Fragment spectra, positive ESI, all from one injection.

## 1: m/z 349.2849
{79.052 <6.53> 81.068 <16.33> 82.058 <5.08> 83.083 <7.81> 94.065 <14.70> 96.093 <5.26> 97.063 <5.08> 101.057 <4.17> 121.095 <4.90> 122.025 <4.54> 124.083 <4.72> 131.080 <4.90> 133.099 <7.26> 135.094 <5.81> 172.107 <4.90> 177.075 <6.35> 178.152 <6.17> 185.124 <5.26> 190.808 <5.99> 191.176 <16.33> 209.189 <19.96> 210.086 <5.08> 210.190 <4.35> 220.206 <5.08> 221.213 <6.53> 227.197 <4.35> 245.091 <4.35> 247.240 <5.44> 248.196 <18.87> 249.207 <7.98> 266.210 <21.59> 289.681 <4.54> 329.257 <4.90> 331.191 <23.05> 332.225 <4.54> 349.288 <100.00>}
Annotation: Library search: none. No formula scored well. Fragments with one fitting formula: 94.065 C6H8N+. RT 221 s.

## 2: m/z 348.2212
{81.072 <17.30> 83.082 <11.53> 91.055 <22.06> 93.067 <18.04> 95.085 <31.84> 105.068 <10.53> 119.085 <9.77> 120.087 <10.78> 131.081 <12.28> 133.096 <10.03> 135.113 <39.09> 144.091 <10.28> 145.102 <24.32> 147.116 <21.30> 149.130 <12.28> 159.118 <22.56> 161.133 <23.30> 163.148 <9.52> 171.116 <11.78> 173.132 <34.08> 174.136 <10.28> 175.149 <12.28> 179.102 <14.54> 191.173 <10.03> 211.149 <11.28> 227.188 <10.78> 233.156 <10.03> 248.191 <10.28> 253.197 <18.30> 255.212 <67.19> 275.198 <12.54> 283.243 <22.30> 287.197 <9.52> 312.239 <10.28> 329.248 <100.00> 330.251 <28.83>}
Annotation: The ion is C17H34NO4S+. A better scan would help confirm this. Much of the strong signal is not assigned to this ion. RT 222 s.

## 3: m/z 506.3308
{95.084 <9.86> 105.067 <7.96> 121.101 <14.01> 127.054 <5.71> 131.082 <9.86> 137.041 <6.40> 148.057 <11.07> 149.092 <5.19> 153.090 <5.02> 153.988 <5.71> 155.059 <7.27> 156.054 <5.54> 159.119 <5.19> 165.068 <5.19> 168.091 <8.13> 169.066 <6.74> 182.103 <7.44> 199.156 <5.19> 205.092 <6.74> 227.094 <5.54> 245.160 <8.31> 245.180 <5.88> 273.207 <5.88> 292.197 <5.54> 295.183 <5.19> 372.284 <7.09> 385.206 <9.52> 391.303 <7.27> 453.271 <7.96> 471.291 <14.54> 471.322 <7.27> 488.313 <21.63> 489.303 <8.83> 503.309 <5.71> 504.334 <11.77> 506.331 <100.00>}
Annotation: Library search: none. No formula scored well. Precursor loses NH3 to 489.303, H2O + NH3 to 471.291. RT 250 s.

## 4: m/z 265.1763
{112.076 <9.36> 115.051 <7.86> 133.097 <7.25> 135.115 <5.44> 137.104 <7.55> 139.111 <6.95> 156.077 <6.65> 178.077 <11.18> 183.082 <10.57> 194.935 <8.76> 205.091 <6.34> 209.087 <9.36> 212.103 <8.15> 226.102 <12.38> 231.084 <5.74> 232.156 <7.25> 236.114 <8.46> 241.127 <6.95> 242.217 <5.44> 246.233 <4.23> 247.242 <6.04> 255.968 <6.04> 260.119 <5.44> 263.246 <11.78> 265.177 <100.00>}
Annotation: Ion formula probably C14H26NaO3+. Another ion of the same compound would help confirm this. RT 266 s.

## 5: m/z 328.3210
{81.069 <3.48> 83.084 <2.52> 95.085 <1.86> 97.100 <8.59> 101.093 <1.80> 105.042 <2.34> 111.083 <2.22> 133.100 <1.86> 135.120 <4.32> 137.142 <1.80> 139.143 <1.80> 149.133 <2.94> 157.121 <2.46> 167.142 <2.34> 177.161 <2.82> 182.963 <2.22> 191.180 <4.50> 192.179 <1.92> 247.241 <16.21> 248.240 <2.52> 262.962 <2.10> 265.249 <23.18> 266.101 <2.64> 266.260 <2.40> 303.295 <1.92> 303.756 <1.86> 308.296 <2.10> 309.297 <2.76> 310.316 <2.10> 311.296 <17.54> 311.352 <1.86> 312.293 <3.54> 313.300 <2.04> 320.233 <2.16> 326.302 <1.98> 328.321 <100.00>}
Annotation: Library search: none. No formula scored well. Fragments with one fitting formula: 97.100 C7H13+, 95.085 C7H11+, 81.069 C6H9+. RT 269 s.

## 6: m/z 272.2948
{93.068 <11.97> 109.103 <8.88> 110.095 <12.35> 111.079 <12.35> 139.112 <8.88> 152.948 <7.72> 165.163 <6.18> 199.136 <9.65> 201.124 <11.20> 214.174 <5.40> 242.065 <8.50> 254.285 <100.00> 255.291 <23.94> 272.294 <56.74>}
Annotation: The ion is C17H38NO+. A better scan would help confirm this. RT 275 s.

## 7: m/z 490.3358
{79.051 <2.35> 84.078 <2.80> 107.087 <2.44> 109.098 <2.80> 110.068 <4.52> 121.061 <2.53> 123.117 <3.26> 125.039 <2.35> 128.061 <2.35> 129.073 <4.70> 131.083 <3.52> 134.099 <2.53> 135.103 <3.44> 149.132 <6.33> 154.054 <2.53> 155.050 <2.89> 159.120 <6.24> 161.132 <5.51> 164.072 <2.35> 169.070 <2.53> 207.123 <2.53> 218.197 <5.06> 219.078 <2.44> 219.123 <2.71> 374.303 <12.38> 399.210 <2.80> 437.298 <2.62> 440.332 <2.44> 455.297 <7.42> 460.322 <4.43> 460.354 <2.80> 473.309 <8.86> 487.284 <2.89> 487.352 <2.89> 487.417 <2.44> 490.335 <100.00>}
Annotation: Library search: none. No formula scored well. Precursor loses CH2O to 460.322, H2O + NH3 to 455.297. Fragments with one fitting formula: 161.132 C12H17+, 149.132 C11H17+. RT 306 s.

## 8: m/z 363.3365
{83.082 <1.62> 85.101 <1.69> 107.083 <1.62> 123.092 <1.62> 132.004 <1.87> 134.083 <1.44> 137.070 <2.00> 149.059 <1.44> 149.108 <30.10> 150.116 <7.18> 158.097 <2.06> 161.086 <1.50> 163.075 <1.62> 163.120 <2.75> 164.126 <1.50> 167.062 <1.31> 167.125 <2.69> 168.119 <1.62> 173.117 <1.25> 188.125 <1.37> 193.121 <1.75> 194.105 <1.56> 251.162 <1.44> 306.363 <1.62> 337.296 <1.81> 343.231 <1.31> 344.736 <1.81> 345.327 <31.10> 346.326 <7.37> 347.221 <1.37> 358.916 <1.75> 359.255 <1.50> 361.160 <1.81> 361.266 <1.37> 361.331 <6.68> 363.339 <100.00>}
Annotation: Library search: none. No formula scored well. Fragments with one fitting formula: 137.070 C7H9N2O+, 85.101 C6H13+. RT 325 s.

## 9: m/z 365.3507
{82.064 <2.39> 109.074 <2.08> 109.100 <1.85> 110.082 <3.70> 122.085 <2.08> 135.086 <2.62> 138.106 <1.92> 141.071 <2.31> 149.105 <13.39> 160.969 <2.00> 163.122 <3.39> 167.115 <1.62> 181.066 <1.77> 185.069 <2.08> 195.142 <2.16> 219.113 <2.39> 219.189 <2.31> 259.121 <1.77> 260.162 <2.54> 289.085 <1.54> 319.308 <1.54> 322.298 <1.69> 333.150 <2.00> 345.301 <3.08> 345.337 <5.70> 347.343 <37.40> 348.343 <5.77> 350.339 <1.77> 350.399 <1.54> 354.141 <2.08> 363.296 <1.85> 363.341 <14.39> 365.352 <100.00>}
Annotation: The ion is C23H45N2O+. A better scan would help confirm this. RT 332 s.

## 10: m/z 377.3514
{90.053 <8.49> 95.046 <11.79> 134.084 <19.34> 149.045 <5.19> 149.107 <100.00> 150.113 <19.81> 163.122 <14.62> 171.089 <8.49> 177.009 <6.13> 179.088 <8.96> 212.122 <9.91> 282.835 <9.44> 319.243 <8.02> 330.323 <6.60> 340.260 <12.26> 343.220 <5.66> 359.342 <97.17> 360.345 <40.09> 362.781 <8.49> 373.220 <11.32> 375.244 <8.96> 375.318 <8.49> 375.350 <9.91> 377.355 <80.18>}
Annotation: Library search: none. No formula scored well. Fragments with one fitting formula: 163.122 C10H15N2+, 149.107 C9H13N2+. RT 344 s.

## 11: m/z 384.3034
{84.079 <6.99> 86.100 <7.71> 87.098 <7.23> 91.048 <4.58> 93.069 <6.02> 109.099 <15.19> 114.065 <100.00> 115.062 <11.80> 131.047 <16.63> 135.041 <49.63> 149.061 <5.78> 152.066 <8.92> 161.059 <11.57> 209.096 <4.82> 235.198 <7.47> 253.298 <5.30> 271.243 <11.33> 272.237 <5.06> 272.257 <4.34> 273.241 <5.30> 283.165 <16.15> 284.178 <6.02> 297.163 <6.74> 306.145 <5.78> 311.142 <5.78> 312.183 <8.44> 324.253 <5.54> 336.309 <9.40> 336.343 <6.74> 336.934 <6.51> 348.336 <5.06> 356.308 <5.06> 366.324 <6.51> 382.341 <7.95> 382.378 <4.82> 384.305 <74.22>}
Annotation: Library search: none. No formula scored well. Fragments with one fitting formula: 114.065 C4H8N3O+, 93.069 C7H9+. RT 352 s.

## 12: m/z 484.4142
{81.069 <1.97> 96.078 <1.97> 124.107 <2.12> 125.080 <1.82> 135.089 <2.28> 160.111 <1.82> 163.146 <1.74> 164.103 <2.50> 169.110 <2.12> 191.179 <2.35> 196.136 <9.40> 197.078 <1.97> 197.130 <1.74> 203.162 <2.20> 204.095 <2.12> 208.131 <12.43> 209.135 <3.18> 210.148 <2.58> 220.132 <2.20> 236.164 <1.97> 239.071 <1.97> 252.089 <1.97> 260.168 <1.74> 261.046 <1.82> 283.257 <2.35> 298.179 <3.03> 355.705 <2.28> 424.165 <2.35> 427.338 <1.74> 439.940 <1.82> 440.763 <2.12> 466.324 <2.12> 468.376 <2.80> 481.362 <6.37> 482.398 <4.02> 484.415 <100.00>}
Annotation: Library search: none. No formula scored well. Fragments with one fitting formula: 160.111 C11H14N+, 81.069 C6H9+. RT 380 s.

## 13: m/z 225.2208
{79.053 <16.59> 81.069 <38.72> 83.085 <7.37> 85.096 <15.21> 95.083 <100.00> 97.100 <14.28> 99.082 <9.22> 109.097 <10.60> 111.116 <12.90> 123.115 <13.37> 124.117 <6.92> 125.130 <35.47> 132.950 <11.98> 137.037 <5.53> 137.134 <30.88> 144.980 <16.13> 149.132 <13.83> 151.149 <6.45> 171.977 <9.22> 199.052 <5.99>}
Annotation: The ion is C15H29O+. Another ion of the same compound would help confirm this. Much of the strong signal is not assigned to this ion. RT 381 s.

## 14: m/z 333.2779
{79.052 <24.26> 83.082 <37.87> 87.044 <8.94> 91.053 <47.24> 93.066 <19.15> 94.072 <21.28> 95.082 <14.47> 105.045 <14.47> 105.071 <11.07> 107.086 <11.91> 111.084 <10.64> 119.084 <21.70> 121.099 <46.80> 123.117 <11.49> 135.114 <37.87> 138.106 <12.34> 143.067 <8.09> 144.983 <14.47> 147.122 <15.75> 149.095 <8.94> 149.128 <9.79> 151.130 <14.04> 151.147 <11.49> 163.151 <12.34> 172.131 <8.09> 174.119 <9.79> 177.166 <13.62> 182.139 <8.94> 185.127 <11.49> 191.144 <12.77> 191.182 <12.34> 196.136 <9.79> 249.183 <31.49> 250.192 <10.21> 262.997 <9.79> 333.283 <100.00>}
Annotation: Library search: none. No formula scored well. Fragments with one fitting formula: 151.147 C11H19+, 91.053 C7H7+, 87.044 C4H7O2+. RT 419 s.

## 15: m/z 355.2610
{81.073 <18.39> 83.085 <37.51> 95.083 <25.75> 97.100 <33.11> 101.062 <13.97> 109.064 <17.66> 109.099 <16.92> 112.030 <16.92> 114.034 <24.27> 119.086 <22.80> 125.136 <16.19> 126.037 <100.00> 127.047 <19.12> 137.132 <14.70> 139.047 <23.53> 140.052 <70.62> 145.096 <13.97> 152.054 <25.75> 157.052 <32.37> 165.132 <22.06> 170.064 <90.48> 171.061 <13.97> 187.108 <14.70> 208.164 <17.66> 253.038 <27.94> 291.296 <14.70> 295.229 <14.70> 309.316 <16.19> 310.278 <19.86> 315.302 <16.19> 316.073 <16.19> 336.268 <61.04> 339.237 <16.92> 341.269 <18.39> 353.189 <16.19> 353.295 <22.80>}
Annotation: Ion formula probably C22H36NaO2+. Another ion of the same compound would help confirm this. RT 420 s.

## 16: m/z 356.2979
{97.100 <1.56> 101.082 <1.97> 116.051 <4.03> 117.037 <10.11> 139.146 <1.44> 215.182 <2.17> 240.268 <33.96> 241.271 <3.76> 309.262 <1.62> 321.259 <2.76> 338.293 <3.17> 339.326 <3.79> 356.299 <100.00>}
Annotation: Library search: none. Ranked ion formulas (unconfirmed): C21H42NOS+ 0.57. Top candidate: [M+H]+ of C21H41NOS. Assuming C21H42NOS+: fragments: 321.259 C21H37S+, 240.268 C16H34N+, 215.182 C13H27S+, 117.037 C5H9OS+. RT 446 s.

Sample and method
Species: Homo sapiens
Mass spectrometer: maXis
Study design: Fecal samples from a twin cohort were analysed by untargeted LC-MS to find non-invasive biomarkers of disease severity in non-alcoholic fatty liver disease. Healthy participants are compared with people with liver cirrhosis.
Sample: extract: methanol-water (1:1); method: reverse phase C18, ESI positive, maXis II; clinical group: healthy; material: feces
Project: twin study
